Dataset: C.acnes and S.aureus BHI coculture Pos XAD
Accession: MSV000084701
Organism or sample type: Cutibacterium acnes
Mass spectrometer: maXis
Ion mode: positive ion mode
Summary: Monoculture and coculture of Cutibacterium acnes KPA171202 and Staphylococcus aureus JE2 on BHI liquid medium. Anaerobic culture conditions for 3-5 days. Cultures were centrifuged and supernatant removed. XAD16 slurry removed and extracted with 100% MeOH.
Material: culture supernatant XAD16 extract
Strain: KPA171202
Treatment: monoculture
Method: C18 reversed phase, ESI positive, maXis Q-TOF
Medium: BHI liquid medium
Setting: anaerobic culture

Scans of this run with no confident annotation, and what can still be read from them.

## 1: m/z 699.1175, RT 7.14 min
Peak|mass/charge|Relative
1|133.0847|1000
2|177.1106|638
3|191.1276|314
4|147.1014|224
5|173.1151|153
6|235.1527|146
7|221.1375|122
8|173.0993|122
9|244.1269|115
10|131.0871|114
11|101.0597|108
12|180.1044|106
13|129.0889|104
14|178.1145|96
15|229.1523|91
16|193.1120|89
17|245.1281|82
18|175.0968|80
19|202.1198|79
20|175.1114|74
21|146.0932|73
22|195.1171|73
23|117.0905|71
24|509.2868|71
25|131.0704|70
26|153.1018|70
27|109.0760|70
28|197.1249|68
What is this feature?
Low-mass fragments fit 153.1018 C8H13N2O+, 147.1014 C7H15O3+, 131.0704 C6H11O3+, 117.0905 C6H13O2+, 109.0760 C6H9N2+, 101.0597 C5H9O2+.

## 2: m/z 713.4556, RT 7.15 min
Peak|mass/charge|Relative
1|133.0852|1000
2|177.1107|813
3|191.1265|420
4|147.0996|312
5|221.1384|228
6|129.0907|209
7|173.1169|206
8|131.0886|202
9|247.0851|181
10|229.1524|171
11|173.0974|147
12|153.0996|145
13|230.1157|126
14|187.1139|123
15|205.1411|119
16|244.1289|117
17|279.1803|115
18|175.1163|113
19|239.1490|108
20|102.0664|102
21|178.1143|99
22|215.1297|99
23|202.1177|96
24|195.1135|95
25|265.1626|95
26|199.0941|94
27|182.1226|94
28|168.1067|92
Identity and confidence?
Low-mass fragments fit 173.1169 C9H17O3+, 133.0852 C6H13O3+, 129.0907 C7H13O2+.

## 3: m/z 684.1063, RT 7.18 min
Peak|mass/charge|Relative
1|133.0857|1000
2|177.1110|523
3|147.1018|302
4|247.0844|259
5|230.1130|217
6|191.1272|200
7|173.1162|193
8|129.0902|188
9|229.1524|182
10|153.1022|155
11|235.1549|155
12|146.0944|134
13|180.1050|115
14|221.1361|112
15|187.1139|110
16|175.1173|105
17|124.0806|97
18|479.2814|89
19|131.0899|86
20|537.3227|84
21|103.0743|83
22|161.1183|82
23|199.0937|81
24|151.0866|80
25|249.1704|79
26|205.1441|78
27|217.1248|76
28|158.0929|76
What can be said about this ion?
Low-mass fragments fit 153.1022 C8H13N2O+, 151.0866 C8H11N2O+, 147.1018 C7H15O3+, 133.0857 C6H13O3+.

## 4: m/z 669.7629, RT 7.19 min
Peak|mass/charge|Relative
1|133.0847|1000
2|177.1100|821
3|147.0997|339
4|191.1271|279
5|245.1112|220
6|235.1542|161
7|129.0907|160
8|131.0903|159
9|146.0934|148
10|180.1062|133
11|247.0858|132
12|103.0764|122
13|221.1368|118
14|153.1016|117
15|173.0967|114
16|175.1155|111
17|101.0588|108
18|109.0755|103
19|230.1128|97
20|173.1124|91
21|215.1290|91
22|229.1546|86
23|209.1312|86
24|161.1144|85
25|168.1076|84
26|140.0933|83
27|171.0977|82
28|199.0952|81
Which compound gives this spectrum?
Low-mass fragments fit 153.1016 C8H13N2O+, 129.0907 C7H13O2+, 109.0755 C6H9N2+.

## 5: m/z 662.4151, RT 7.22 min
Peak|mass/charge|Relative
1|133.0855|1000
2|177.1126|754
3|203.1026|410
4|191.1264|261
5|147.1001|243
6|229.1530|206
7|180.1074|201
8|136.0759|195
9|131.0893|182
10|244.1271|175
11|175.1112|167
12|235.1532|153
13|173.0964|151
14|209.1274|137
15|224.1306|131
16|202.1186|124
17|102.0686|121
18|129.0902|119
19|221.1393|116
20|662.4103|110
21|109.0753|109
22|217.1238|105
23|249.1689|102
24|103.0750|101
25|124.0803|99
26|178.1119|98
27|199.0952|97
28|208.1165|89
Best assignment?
Low-mass fragments fit 136.0759 C8H10NO+, 133.0855 C6H13O3+, 109.0753 C6H9N2+, 103.0750 C5H11O2+.

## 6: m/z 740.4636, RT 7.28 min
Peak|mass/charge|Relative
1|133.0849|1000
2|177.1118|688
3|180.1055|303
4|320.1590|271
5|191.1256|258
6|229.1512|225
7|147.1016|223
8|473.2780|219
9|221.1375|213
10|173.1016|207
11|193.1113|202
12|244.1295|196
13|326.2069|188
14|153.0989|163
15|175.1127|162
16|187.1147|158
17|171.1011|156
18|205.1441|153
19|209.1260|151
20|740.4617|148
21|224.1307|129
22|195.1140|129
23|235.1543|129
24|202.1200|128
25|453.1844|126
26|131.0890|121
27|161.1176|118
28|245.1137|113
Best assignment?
Low-mass fragments fit 171.1011 C9H15O3+, 147.1016 C7H15O3+.

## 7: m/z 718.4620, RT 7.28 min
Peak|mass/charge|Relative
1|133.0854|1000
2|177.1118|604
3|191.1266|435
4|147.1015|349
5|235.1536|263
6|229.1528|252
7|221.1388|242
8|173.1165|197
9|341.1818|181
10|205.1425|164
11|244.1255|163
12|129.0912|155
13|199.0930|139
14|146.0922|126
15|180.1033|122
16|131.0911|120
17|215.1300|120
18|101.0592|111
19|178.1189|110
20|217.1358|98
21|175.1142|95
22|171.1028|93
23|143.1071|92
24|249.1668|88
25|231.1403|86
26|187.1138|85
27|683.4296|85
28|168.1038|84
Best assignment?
Low-mass fragments fit 147.1015 C7H15O3+, 146.0922 C5H12N3O2+, 133.0854 C6H13O3+, 129.0912 C7H13O2+, 101.0592 C5H9O2+.

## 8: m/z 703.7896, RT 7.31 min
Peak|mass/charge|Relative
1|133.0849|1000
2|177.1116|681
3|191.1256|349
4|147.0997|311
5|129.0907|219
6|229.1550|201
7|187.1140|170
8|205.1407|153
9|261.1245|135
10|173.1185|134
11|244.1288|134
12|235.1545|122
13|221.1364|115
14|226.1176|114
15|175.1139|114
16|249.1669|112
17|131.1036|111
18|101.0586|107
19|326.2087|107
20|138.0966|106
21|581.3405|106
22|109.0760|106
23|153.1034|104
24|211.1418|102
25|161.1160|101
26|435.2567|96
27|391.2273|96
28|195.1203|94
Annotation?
Low-mass fragments fit 129.0907 C7H13O2+, 109.0760 C6H9N2+.
